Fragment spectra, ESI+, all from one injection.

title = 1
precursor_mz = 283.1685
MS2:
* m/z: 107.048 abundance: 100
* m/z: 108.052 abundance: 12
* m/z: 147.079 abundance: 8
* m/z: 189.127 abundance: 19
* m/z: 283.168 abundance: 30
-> The ion is C19H23O2+. This scan alone may not settle the call. Confidence 0.92. Observed at 3.5 min.
Peak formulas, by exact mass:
  107.048 = C7H7O+
  147.079 = C10H11O+
  189.127 = C13H17O+ (C6H6O lost)
  283.168 = C19H23O2+ (precursor)

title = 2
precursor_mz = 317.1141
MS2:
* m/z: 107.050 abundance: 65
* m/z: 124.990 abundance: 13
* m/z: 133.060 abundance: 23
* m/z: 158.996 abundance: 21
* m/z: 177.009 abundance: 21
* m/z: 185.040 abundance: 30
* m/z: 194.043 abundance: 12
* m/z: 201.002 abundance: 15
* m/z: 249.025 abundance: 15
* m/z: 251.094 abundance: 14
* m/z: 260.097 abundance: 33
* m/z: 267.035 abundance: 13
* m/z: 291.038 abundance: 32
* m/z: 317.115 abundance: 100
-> Best ion formula, uncertain: C19H18NaO3+. This ion alone may not settle the call. Much of the strong signal is not assigned to this ion. Observed at 3.5 min.

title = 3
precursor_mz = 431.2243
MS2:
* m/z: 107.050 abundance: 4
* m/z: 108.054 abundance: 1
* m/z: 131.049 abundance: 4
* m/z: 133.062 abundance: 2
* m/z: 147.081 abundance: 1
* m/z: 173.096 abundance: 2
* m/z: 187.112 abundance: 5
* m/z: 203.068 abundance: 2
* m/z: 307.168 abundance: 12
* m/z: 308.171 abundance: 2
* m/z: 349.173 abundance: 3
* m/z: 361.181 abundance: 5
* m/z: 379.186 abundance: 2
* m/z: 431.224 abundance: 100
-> The ion is C19H36NaO9+. This ion alone may not settle the call. Observed at 3.5 min.

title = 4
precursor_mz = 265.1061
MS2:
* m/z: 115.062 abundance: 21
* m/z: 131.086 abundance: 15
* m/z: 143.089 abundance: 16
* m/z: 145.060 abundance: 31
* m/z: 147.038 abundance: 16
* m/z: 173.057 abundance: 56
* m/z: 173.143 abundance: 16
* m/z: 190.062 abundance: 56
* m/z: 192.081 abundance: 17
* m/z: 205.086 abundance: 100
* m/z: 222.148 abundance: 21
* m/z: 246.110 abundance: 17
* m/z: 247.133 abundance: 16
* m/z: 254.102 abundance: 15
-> Best ion formula, uncertain: C14H17O5+. Much of the strong signal is not assigned to this ion. Observed at 3.5 min.

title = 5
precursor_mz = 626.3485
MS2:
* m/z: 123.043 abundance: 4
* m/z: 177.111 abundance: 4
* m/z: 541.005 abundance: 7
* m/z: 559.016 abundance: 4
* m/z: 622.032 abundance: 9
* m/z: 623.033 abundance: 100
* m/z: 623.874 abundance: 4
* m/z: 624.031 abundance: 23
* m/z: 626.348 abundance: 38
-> Best ion formula, uncertain: C30H53NNaO11+. This ion alone may not settle the call. Much of the strong signal is not assigned to this ion. Observed at 3.5 min.

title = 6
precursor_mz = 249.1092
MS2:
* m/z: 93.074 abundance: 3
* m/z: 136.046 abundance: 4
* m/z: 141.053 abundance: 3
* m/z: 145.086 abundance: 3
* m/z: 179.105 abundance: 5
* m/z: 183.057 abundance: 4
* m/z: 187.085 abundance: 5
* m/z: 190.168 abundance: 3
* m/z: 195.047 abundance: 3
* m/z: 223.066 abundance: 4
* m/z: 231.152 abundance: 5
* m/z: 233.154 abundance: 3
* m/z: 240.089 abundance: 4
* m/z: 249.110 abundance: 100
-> Best ion formula, uncertain: C12H18NaO4+. This scan alone may not settle the call. Observed at 3.5 min.

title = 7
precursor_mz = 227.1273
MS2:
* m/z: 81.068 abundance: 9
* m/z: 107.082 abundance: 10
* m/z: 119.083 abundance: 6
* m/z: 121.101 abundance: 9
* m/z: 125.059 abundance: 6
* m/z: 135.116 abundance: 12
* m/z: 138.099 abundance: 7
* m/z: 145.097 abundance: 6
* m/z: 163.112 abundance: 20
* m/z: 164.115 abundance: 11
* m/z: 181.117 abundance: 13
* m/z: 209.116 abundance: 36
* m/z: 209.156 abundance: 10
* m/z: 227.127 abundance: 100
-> The ion is C12H19O4+. Observed at 3.5 min.

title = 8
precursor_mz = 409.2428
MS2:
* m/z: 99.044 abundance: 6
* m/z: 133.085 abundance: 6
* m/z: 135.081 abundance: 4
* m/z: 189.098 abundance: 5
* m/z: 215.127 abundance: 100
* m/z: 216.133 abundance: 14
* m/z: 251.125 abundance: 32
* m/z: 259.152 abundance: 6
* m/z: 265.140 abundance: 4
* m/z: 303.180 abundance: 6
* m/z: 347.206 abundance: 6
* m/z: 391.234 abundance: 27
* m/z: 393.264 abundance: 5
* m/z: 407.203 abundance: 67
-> Best ion formula, uncertain: C19H37O9+. This scan alone may not settle the call. Observed at 3.5 min.

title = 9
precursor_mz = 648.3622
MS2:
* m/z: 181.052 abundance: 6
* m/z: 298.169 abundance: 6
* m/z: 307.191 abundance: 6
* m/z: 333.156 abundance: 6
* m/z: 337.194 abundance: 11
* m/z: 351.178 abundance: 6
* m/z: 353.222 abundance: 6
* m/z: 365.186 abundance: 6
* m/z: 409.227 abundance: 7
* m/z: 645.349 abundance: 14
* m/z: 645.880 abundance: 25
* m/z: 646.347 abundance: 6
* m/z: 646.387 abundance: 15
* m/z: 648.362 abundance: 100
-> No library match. No formula scored well. Observed at 3.5 min.

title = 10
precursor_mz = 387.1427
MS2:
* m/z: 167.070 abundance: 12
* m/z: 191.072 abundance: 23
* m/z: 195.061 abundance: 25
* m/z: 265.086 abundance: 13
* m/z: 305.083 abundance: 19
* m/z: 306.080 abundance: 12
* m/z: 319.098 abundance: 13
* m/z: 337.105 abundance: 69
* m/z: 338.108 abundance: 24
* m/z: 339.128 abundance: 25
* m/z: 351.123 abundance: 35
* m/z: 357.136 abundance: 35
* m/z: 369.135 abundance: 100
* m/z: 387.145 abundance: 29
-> Best ion formula, uncertain: C21H23O7+. This scan alone may not settle the call. Observed at 3.5 min.

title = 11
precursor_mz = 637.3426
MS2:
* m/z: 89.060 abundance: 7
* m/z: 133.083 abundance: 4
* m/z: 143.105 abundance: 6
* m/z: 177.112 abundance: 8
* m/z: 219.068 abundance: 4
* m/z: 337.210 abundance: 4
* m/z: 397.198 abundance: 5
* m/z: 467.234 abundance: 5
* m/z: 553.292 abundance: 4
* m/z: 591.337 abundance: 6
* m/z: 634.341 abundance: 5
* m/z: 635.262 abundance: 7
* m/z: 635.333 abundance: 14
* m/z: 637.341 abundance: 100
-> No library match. No formula scored well. Losses from the precursor: CH2O2 to 591.337. Fragments with one fitting formula: 89.060 C4H9O2+. Possible markers: 89.060 (polyethylene glycol unit). Observed at 3.5 min.

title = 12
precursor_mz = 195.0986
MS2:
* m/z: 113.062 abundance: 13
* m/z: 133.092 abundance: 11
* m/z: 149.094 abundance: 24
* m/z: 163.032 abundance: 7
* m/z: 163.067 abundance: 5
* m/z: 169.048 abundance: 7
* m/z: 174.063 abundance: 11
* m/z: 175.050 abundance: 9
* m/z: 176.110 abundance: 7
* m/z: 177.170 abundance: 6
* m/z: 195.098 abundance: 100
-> Best ion formula, uncertain: C9H16NaO3+. This scan alone may not settle the call. Observed at 3.6 min.

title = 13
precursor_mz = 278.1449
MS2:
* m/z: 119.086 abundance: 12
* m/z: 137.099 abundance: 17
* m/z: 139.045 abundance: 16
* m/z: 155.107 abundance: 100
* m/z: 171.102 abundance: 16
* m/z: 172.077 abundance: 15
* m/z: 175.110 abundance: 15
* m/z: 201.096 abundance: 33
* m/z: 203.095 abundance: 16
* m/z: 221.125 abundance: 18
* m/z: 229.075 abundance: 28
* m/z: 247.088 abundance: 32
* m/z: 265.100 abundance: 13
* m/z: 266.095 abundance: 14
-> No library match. No formula scored well. Observed at 3.6 min.

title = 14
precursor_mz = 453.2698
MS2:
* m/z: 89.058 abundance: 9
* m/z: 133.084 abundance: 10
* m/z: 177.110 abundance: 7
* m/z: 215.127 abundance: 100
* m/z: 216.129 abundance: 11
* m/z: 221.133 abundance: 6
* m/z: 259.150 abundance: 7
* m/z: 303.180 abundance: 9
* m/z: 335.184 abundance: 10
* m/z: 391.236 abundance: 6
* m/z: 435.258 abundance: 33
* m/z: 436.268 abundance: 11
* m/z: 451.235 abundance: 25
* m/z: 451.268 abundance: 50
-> C21H41O10+; most likely C21H40O10 as [M+H]+. No structure assigned. This scan alone may not settle the call. Confidence 0.76. Observed at 3.6 min.
Peak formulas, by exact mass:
  215.127 = C11H19O4+
  303.180 = C15H27O6+
  335.184 = C19H27O5+
  435.258 = C21H39O9+ (H2O lost)
Possible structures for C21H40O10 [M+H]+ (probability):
  0.15 O=C(O)CCCCCCCC(=O)OCCOCCOCCOCCOCCOCCO (in silico)
  0.85 none of these

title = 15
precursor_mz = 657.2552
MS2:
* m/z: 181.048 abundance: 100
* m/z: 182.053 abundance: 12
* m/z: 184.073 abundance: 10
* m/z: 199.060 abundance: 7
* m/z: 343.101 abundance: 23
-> Best ion formula, uncertain: C34H41O13+. This scan alone may not settle the call. Confidence 0.83. Observed at 3.6 min.
Peak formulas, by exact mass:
  181.048 = C9H9O4+
  343.101 = C15H19O9+

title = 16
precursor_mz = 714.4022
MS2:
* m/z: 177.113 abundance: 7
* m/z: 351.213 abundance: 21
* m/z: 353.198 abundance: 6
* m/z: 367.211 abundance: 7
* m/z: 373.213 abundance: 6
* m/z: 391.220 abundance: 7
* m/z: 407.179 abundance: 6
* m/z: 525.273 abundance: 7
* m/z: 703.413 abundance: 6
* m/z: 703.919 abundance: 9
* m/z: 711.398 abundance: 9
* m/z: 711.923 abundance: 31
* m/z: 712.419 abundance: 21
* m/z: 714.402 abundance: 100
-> Best ion formula, uncertain: C34H61NNaO13+. This ion alone may not settle the call. Observed at 3.6 min.

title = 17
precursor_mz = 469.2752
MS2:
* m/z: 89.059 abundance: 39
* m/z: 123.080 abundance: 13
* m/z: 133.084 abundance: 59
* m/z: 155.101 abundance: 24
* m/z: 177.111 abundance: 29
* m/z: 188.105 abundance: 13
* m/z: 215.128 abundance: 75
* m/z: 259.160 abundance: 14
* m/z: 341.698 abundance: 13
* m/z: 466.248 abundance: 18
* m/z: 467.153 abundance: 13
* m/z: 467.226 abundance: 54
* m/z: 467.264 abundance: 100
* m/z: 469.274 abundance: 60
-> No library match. No formula scored well. Fragments with one fitting formula: 123.080 C8H11O+, 89.059 C4H9O2+. Possible markers: 89.059 (polyethylene glycol unit). Observed at 3.6 min.

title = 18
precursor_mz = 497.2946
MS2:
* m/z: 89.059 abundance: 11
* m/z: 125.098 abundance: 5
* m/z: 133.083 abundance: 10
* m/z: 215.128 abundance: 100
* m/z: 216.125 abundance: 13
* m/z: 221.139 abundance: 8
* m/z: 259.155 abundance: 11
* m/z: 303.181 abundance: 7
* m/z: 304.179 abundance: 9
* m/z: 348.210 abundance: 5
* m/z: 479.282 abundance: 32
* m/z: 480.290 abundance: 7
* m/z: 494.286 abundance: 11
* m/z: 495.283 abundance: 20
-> C23H45O11+; most likely C23H44O11 as [M+H]+. No structure assigned. This scan alone may not settle the call. Confidence 0.80. Observed at 3.6 min.
Peak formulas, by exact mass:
  89.059 = C4H9O2+
  215.128 = C11H19O4+
  479.282 = C23H43O10+ (H2O lost)
Possible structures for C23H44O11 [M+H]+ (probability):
  0.06 O=C(CCCCCCCC(=O)OCCOCCOCCOCCO)OCCOCCOCCO (in silico)
  0.04 O=C(O)CCCCCCCC(=O)OCCOCCOCCOCCOCCOCCOCCO (in silico)
  0.90 none of these

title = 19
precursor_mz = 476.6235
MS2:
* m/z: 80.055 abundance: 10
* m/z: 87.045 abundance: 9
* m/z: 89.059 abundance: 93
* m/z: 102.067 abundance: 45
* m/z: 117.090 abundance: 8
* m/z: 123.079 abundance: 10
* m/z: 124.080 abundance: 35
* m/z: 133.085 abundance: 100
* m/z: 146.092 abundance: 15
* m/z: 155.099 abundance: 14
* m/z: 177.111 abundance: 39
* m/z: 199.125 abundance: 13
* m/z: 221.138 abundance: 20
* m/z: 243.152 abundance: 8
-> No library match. No formula scored well. Fragments with one fitting formula: 89.059 C4H9O2+. Possible markers: 89.059 (polyethylene glycol unit). Observed at 3.6 min.

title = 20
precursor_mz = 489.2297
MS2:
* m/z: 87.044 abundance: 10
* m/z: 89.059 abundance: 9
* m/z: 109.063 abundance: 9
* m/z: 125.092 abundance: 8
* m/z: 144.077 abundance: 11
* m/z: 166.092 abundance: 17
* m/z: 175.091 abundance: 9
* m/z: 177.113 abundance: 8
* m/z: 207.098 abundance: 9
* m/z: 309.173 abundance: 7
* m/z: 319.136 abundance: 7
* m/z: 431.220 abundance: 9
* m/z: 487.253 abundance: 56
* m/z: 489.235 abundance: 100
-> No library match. No formula scored well. Fragments with one fitting formula: 89.059 C4H9O2+, 87.044 C4H7O2+. Possible markers: 89.059 (polyethylene glycol unit). Observed at 3.6 min.

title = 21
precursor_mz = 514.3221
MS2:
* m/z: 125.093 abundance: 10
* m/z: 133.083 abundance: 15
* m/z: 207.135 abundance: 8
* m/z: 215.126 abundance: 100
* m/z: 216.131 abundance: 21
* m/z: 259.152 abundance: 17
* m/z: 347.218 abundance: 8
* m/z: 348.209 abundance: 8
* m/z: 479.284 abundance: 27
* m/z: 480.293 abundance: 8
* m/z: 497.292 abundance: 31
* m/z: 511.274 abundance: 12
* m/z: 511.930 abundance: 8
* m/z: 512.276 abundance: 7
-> C23H48NO11+; most likely C23H44O11 as [M+NH4]+. No structure assigned. This scan alone may not settle the call. Confidence 0.88. Observed at 3.6 min.
Peak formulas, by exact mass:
  215.126 = C11H19O4+
  259.152 = C13H23O5+
  479.284 = C23H43O10+ (H2O + NH3 lost)
  497.292 = C23H45O11+ (NH3 lost)
Possible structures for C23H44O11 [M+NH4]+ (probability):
  0.16 O=C(O)CCCCCCCC(=O)OCCOCCOCCOCCOCCOCCOCCO (in silico)
  0.84 none of these

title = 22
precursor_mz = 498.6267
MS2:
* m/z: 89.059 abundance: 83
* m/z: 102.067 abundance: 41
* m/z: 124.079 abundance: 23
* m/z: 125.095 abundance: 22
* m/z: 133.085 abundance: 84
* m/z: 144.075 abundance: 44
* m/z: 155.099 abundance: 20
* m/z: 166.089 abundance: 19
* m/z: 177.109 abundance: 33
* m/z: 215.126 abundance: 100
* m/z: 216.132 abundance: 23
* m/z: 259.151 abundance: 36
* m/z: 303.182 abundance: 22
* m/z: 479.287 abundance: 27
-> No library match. No formula scored well. Fragments with one fitting formula: 133.085 C6H13O3+, 89.059 C4H9O2+. Possible markers: 133.085 (polyethylene glycol unit), 89.059 (polyethylene glycol unit). Observed at 3.7 min.

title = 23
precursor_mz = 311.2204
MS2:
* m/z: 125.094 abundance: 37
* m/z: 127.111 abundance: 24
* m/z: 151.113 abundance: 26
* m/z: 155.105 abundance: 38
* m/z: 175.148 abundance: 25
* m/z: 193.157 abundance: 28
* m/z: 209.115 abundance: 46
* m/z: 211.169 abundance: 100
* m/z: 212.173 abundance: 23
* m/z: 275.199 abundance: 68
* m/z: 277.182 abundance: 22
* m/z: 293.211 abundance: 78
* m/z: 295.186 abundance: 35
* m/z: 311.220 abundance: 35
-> The ion is C18H31O4+. This scan alone may not settle the call. Observed at 3.7 min.

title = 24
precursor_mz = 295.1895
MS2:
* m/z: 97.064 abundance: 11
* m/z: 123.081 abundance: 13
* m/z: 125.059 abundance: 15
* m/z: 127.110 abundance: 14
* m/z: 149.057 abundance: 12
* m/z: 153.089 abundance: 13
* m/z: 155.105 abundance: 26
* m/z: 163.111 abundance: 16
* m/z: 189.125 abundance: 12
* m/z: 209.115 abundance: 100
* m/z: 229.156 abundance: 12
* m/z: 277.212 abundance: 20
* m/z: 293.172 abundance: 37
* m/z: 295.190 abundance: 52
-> Best ion formula, uncertain: C17H27O4+. Much of the strong signal is not assigned to this ion. Observed at 3.7 min.

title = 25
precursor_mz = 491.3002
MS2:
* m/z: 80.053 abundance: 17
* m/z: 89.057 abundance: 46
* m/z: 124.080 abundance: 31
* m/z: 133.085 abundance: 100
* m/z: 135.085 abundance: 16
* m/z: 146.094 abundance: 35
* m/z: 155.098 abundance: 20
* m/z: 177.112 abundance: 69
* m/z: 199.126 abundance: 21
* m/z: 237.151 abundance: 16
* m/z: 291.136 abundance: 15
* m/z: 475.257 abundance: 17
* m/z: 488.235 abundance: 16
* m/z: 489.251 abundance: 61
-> Best ion formula, uncertain: C28H43O7+. This scan alone may not settle the call. Observed at 3.7 min.

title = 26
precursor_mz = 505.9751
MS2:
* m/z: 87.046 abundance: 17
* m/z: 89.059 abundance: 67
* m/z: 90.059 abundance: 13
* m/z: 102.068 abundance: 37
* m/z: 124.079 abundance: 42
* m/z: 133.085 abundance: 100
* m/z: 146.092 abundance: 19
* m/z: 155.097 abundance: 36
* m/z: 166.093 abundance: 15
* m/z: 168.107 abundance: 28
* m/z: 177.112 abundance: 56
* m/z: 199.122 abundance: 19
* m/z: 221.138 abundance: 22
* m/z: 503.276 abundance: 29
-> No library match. No formula scored well. Fragments with one fitting formula: 133.085 C6H13O3+, 89.059 C4H9O2+. Possible markers: 133.085 (polyethylene glycol unit), 89.059 (polyethylene glycol unit). Observed at 3.7 min.

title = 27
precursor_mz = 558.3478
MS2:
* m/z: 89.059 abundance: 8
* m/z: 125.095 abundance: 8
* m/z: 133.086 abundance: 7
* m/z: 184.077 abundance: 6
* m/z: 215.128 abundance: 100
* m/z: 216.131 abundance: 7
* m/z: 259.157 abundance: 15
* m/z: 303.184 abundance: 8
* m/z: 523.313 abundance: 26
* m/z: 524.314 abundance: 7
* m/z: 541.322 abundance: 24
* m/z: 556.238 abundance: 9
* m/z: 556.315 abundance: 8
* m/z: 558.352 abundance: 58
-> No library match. No formula scored well. Fragments with one fitting formula: 133.086 C6H13O3+, 89.059 C4H9O2+. Observed at 3.7 min.

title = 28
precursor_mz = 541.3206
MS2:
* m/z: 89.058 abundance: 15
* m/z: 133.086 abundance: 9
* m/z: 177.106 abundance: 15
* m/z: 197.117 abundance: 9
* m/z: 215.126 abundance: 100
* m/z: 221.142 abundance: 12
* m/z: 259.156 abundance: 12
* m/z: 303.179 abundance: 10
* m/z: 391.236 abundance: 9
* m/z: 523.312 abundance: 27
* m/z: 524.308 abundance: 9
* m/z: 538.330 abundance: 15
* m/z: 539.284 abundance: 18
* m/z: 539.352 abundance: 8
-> Best ion formula, uncertain: C25H49O12+. Confidence 0.57. Observed at 3.7 min.
Peak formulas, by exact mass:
  133.086 = C6H13O3+
  197.117 = C11H17O3+
  215.126 = C11H19O4+
  303.179 = C15H27O6+
  523.312 = C25H47O11+ (H2O lost)
Possible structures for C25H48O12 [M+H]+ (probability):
  0.12 C=C(C)C(=O)OC(C)COCCOCCOCCOCCOCCOCCOCCOCCOCCO
  0.09 C#CCOCCOCCOCCOCCOCCOCCOCCOCCOCCOCCOCCO
  0.04 C=C(CC)C(=O)OCCOCCOCCOCCOCCOCCOCCOCCOCCOCCO
  0.75 none of these

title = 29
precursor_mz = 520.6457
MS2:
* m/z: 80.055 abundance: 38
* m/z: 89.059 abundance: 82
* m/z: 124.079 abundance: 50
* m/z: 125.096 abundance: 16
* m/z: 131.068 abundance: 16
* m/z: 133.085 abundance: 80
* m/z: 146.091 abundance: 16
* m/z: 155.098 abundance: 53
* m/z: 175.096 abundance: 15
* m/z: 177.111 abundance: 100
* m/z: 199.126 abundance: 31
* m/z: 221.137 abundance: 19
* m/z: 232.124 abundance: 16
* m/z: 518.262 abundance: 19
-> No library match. No formula scored well. Fragments with one fitting formula: 125.096 C8H13O+, 89.059 C4H9O2+. Possible markers: 89.059 (polyethylene glycol unit). Observed at 3.7 min.
